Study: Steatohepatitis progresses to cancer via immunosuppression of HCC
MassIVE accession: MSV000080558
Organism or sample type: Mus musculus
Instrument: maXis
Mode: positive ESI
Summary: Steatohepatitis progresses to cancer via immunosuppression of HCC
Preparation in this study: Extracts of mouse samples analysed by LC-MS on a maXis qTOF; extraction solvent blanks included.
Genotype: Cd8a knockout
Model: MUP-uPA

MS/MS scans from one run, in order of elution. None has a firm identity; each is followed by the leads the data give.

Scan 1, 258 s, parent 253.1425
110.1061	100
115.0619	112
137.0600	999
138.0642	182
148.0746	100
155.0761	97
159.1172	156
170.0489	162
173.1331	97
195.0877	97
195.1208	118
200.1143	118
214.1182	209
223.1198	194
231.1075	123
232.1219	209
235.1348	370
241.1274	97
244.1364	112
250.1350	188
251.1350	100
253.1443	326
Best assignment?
Ion formula C14H21O4+; adduct and structure open. This scan alone may not settle the call.

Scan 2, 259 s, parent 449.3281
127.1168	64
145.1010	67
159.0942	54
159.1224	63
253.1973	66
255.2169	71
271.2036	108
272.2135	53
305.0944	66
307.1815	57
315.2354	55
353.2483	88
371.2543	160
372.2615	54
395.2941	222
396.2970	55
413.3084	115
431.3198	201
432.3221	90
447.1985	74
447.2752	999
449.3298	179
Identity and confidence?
Best ion formula, uncertain: C27H45O5+.

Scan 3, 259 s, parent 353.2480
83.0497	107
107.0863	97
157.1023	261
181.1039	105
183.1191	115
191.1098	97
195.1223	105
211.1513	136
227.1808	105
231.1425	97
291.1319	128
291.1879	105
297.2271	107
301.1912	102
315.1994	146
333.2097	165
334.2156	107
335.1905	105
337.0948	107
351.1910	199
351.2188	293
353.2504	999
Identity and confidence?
Best ion formula, uncertain: C24H33O2+. This scan alone may not settle the call.

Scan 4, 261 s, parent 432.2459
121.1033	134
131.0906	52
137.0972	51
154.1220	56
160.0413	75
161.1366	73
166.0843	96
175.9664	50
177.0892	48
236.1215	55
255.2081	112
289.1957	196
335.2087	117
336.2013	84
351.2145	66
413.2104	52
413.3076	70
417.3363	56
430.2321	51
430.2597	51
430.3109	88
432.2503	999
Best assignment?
C21H35N3NaO5+; most likely C21H35N3O5 as [M+Na]+. No structure assigned. This ion alone may not settle the call. Estimated probability 0.83.
Annotated peaks: 121.1033: C9H13+ | 137.0972: C9H13O+ | 160.0413: C9H6NO2+ | 236.1215: C15H14N3+ | 351.2145: C18H32NaO5+ (loss of C3H3N3) | 432.2503: C21H35N3NaO5+ (precursor)

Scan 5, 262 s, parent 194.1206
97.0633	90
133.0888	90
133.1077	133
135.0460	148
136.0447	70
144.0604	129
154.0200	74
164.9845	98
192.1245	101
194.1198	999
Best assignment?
Best ion formula, uncertain: C11H16NO2+. This scan alone may not settle the call.

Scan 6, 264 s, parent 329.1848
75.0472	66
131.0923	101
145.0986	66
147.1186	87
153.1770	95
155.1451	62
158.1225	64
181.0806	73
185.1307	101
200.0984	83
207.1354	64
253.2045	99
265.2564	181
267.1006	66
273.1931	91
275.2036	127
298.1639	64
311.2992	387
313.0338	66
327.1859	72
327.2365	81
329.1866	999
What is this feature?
Best ion formula, uncertain: C17H26N2NaO3+. This ion alone may not settle the call.

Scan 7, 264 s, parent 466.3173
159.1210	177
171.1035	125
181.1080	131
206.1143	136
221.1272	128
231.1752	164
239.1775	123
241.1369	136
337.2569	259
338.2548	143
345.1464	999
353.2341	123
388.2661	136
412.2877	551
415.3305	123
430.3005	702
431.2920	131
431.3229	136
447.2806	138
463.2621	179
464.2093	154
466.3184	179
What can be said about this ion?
Best ion formula, uncertain: C26H44NO6+.

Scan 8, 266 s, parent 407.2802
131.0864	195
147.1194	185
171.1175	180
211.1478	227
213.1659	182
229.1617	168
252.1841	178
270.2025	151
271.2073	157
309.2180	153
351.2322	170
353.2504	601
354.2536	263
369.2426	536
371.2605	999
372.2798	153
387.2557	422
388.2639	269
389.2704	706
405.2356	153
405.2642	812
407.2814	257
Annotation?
C24H39O5+; most likely C24H38O5 as [M+H]+. No structure assigned. Estimated probability 0.85.
Structure candidates for C24H38O5 [M+H]+, most likely first: 3-Dehydrocholic acid, CC(CCC(=O)O)C1CCC2C3C(O)CC4CC(=O)CCC4(C)C3CC(O)C12C, p=0.11 | 3alpha,6beta,7beta-Trihydroxy-5beta-chol-22-en-24-oic Acid, CC(C=CC(=O)O)C1CCC2C3C(O)C(O)C4CC(O)CCC4(C)C3CCC12C, p=0.04 | 3alpha,12beta-Dihydroxy-11-oxo-5beta-cholan-24-oic Acid, CC(CCC(=O)O)C1CCC2C3CCC4CC(O)CCC4(C)C3C(=O)C(O)C12C, p=0.04 | something else, p=0.81
Annotated peaks: 131.0864: C10H11+ | 147.1194: C11H15+ | 171.1175: C13H15+ | 211.1478: C16H19+ | 213.1659: C16H21+ | 229.1617: C16H21O+ | 271.2073: C19H27O+ | 353.2504: C24H33O2+ (loss of 3 H2O) | 371.2605: C24H35O3+ (loss of 2 H2O) | 389.2704: C24H37O4+ (loss of H2O) | 407.2814: C24H39O5+ (precursor)

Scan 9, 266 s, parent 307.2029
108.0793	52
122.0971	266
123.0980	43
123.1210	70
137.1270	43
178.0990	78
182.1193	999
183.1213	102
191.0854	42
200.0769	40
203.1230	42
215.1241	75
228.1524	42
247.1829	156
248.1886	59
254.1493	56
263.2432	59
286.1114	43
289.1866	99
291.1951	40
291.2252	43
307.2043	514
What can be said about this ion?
C17H27N2O3+; most likely C17H26N2O3 as [M+H]+. No structure assigned. This scan alone may not settle the call. Estimated probability 0.75.
Annotated peaks: 122.0971: C8H12N+ | 182.1193: C10H16NO2+ | 247.1829: C15H23N2O+ (loss of C2H4O2) | 307.2043: C17H27N2O3+ (precursor)

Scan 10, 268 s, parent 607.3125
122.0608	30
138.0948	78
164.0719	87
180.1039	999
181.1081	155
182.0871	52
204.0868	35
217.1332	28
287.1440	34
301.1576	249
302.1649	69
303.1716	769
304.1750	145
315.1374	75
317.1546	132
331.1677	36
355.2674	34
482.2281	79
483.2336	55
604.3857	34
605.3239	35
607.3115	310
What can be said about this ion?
C33H43N4O7+; most likely C33H42N4O7 as [M+H]+. No structure assigned. Estimated probability 0.86.
Annotated peaks: 164.0719: C9H10NO2+ | 180.1039: C10H14NO2+ | 482.2281: C26H32N3O6+ | 483.2336: C30H31N2O4+ | 607.3115: C33H43N4O7+ (precursor)

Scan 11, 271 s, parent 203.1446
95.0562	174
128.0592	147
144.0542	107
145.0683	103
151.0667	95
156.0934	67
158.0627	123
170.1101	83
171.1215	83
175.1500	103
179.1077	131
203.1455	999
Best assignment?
Best ion formula, uncertain: C14H19O+. This scan alone may not settle the call.

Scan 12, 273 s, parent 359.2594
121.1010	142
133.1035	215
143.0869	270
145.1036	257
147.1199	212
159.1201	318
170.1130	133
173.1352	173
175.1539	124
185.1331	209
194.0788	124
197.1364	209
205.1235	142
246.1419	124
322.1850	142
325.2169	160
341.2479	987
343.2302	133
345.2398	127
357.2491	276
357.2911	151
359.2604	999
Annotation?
Best ion formula, uncertain: C23H35O3+. Estimated probability 0.83.
Structure candidates for C23H34O3 [M+H]+, most likely first: CC(=O)C1CCC2(C)C(CCC3C4CCC(C(C)=O)C4(C)CC(=O)C32)C1, p=0.04 | CC(=O)C1CCC2C3CC=C4CC5(CCC4(C)C3CCC12C)OCCO5, p=0.04 | CC12CCC(O)CC1=CCC1C2CCC2(C)C(C3CCC(=O)O3)CCC12, p=0.03 | something else, p=0.89
Annotated peaks: 121.1010: C9H13+ | 133.1035: C10H13+ | 143.0869: C11H11+ | 145.1036: C11H13+ | 173.1352: C13H17+ | 185.1331: C14H17+ | 205.1235: C13H17O2+ | 325.2169: C22H29O2+ (loss of CH6O) | 341.2479: C23H33O2+ (loss of H2O) | 343.2302: C22H31O3+ (loss of CH4) | 359.2604: C23H35O3+ (precursor)

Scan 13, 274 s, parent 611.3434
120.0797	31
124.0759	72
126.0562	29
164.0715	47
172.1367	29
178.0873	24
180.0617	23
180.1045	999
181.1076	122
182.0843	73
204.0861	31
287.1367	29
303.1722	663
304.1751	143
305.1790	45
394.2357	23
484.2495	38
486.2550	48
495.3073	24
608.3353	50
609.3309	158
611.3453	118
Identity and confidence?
C33H47N4O7+; most likely C33H46N4O7 as [M+H]+. No structure assigned. Estimated probability 0.81.
Annotated peaks: 124.0759: C7H10NO+ | 164.0715: C9H10NO2+ | 180.1045: C10H14NO2+ | 182.0843: C9H12NO3+ | 303.1722: C17H23N2O3+ | 486.2550: C27H36NO7+ | 611.3453: C33H47N4O7+ (precursor)

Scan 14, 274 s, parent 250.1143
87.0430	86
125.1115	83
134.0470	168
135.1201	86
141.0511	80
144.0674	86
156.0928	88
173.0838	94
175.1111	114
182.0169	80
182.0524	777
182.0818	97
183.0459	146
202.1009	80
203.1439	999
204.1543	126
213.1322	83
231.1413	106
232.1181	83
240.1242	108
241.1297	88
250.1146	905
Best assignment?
Best ion formula, uncertain: C11H16N5S+. This scan alone may not settle the call.

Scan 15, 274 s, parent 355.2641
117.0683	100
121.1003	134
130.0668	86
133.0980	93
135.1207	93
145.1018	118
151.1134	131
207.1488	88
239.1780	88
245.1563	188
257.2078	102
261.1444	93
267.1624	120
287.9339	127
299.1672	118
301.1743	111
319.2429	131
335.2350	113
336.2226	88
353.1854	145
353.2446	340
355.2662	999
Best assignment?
Ion formula C24H35O2+; adduct and structure open. This scan alone may not settle the call.
